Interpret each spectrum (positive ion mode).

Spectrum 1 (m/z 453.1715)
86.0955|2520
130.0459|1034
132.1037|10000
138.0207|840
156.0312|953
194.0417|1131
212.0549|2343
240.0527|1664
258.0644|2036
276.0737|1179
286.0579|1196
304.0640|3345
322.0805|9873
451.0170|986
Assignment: By mass alone: 86.0955 C5H12N+. No confident formula. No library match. Eluted at 27 s.

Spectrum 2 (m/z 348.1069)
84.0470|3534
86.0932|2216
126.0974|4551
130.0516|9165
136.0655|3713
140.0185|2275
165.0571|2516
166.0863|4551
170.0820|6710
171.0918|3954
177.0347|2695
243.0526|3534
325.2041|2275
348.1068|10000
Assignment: No confident formula. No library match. Eluted at 107 s.

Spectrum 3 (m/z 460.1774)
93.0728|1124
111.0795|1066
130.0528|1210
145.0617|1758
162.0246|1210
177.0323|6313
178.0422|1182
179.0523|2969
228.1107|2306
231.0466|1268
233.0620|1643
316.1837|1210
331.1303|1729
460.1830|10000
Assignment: No confident formula. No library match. Eluted at 125 s.

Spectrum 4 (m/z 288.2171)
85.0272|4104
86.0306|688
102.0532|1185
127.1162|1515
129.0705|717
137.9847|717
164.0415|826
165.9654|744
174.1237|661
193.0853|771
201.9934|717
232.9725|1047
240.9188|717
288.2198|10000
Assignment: Tentative composition C15H30NO4+. Eluted at 146 s.

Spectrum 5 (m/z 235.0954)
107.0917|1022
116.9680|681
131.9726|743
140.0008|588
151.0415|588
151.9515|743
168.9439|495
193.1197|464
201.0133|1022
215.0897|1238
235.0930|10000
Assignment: Tentative composition C11H16NaO4+. This ion alone may not settle the call. Eluted at 149 s.

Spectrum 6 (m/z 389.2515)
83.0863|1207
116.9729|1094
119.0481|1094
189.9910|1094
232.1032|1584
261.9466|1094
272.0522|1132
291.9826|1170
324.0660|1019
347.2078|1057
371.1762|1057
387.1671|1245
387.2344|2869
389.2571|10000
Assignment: Neutral losses: C3H6 to 347.2078. By mass alone: 83.0863 C6H11+. No confident formula. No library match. Eluted at 150 s.

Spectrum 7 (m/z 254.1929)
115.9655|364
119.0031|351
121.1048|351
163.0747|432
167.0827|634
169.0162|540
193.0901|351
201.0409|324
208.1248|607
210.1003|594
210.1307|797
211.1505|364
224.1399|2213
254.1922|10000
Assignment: Tentative composition C18H24N+. A better scan would help confirm this. Eluted at 154 s.

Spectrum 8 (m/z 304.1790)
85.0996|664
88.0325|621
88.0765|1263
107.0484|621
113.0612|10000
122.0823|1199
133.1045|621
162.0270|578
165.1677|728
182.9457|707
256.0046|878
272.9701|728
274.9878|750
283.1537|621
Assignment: Likely formula C14H22O6 ([M+NH4]+, ion C14H26NO6+). A better scan would help confirm this. Eluted at 181 s.
Peaks: 107.0484 C7H7O+ | 113.0612 C6H9O2+
Candidates for C14H22O6 [M+NH4]+, with the chance of each: C=C(C)C(=O)OCCOCCOCCOC(=O)C(=C)C, p=0.40 | CC=CC(=O)OCCOCCOCCOC(=O)C=CC, p=0.03 | something else, p=0.57

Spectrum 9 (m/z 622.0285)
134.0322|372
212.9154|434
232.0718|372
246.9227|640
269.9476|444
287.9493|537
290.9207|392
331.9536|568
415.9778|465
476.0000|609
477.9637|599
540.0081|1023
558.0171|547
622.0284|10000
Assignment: Neutral losses: CH2O2 + H2O to 558.0171. No confident formula. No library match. Eluted at 182 s.

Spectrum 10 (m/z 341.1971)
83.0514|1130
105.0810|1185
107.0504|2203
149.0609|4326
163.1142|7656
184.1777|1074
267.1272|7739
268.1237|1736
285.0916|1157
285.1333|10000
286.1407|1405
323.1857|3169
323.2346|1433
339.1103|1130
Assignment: Neutral losses: H2O to 323.1857, C4H8 to 285.1333. No confident formula. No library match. Eluted at 192 s.

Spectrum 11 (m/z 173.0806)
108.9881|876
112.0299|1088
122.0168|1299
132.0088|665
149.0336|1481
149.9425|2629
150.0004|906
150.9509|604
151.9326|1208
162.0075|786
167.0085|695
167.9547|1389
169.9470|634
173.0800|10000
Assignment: Tentative composition C8H13O4+. This ion alone may not settle the call. Eluted at 214 s.

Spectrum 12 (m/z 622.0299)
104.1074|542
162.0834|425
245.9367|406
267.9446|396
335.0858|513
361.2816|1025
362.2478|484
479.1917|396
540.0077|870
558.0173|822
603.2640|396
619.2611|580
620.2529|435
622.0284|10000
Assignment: Neutral losses: CH2O2 + H2O to 558.0173. By mass alone: 104.1074 C5H14NO+. No confident formula. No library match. Eluted at 232 s.

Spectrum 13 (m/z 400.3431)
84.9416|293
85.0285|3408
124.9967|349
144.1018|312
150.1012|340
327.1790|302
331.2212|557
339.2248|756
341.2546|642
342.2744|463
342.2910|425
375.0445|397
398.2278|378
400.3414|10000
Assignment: Tentative composition C23H46NO4+. Class: Fatty Acyls. Eluted at 269 s.
Peaks: 85.0285 C4H5O2+ | 144.1018 C7H14NO2+ | 400.3414 C23H46NO4+ (precursor)

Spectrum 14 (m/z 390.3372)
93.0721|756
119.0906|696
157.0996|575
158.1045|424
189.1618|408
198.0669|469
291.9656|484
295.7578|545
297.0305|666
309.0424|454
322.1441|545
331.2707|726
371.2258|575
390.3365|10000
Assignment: Tentative composition C25H44NO2+. A better scan would help confirm this. Eluted at 275 s.

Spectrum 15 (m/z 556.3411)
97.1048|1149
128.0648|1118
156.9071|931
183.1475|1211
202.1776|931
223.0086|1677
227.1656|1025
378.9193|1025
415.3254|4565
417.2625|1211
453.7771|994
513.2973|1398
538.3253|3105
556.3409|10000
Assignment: Tentative composition C29H51NO7P+. A better scan would help confirm this. Eluted at 287 s.

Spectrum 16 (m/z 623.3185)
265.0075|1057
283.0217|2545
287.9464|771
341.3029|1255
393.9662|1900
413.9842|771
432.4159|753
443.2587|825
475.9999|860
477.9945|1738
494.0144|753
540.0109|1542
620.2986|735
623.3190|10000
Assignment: Tentative composition C27H53NaO12P+. A better scan would help confirm this. Eluted at 291 s.

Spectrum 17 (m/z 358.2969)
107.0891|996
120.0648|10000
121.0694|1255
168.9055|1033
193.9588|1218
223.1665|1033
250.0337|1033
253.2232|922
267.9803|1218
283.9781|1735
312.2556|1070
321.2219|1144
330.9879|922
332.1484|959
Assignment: Tentative composition C20H40NO4+. Class: Carboxylic acids and derivatives. Eluted at 324 s.
Peaks: 120.0648 C4H10NO3+ | 312.2556 C18H34NO3+ (loss of C2H6O)

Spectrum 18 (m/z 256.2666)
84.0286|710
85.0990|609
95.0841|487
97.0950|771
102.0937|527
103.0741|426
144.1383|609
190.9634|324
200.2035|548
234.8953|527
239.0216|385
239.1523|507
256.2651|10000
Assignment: Tentative composition C16H34NO+. A better scan would help confirm this. Eluted at 364 s.

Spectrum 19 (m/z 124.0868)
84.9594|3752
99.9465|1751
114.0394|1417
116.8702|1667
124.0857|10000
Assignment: Tentative composition C6H10N3+. Eluted at 380 s.

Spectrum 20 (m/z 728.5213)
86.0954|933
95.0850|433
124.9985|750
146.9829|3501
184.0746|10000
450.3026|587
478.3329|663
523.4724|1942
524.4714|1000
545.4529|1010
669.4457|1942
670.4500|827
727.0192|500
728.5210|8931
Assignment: Tentative composition C38H76NNaO8P+. Class: Glycerophospholipids. Eluted at 390 s.
Peaks: 86.0954 C5H12N+ | 146.9829 C2H5NaO4P+ | 450.3026 C22H45NO6P+ | 669.4457 C35H67NaO8P+ (loss of C3H9N) | 728.5210 C38H76NNaO8P+ (precursor)

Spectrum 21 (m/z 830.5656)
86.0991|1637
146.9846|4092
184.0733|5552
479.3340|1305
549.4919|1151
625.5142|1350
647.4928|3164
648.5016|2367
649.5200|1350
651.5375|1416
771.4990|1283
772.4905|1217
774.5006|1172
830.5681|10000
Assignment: Tentative composition C46H82NNaO8P+. A better scan would help confirm this. Eluted at 454 s.
Peaks: 146.9846 C4H4O4P+ | 771.4990 C43H73NaO8P+ (loss of C3H9N) | 772.4905 C42H72NNaO8P+ (loss of C4H10) | 774.5006 C42H74NNaO8P+ (loss of C4H8) | 830.5681 C46H82NNaO8P+ (precursor)

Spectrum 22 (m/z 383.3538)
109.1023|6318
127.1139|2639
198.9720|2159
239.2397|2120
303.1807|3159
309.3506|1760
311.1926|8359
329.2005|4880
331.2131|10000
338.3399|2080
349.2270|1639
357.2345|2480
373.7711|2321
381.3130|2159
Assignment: By mass alone: 127.1139 C8H15O+, 109.1023 C8H13+. No confident formula. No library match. Eluted at 468 s.

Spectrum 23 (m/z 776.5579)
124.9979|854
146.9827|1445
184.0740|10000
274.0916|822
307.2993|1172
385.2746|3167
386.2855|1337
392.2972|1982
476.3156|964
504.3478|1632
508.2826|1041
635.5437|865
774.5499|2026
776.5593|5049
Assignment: Tentative composition C45H79NO7P+. Class: Glycerophospholipids. Eluted at 492 s.
Peaks: 184.0740 C5H15NO4P+ | 307.2993 C21H39O+ | 476.3156 C24H47NO6P+ | 504.3478 C26H51NO6P+ | 508.2826 C27H43NO6P+ | 635.5437 C43H71O3+ | 776.5593 C45H79NO7P+ (precursor)

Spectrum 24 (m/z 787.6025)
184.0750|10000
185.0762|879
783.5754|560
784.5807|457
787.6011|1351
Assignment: The ion is C44H85NO8P+. Class: Glycerophospholipids. What was isolated is the M+1 isotope of that ion. Eluted at 500 s.

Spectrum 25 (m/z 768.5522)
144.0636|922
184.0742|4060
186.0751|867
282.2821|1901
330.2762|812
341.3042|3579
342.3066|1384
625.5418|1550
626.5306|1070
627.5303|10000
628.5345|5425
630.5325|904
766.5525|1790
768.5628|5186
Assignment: Tentative composition C43H79NO8P+. Class: Glycerophospholipids. Eluted at 522 s.
Peaks: 184.0742 C5H15NO4P+ | 186.0751 C8H12NO4+ | 282.2821 C18H36NO+ | 341.3042 C21H41O3+ | 626.5306 C37H73NO4P+ | 628.5345 C40H70NO4+ | 768.5628 C43H79NO8P+ (precursor)

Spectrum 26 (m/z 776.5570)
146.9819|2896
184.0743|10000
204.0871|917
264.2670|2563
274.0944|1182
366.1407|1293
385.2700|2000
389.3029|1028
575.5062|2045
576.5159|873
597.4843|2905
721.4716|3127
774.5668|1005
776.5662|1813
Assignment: The ion is C45H79NO7P+. Class: Glycerophospholipids. A better scan would help confirm this. Eluted at 523 s.
Peaks: 184.0743 C5H15NO4P+ | 264.2670 C18H34N+ | 389.3029 C25H41O3+ | 575.5062 C37H67O4+ | 776.5662 C45H79NO7P+ (precursor)

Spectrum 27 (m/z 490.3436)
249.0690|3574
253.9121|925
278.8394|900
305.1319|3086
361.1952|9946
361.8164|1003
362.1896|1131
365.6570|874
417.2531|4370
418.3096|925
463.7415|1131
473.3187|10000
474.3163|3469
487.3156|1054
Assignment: Tentative composition C31H44N3O2+. Eluted at 553 s.
Peaks: 305.1319 C19H17N2O2+ | 361.1952 C23H25N2O2+ | 362.1896 C22H24N3O2+ | 417.2531 C27H33N2O2+ (loss of C4H11N) | 418.3096 C29H40NO+ (loss of C2H4N2O) | 473.3187 C31H41N2O2+ (loss of NH3) | 474.3163 C30H40N3O2+ (loss of CH4)

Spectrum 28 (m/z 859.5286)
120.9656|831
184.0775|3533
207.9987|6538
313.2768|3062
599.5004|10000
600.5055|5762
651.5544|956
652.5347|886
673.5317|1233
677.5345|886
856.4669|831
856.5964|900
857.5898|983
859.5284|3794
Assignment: Tentative composition C45H80O13P+. A better scan would help confirm this. Eluted at 560 s.
Peaks: 313.2768 C19H37O3+ | 859.5284 C45H80O13P+ (precursor)

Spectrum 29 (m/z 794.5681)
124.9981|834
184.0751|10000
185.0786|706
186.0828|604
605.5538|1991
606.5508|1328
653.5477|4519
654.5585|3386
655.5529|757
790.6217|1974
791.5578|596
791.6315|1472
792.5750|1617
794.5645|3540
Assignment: Tentative composition C45H81NO8P+. Class: Glycerophospholipids. Eluted at 577 s.
Peaks: 605.5538 C39H73O4+ | 606.5508 C38H72NO4+ | 654.5585 C39H77NO4P+ | 794.5645 C45H81NO8P+ (precursor)

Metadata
Organism: Mus musculus
Instrument: Bruker impact HD (Q-TOF)
Preparation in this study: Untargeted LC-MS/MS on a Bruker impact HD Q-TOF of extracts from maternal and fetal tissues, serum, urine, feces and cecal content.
Time: embryonic day 17.5
Material: fetal brain
Dataset: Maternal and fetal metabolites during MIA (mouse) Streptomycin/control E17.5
Keywords: microbiome, fetomaternal, pregnancy, antibiotics
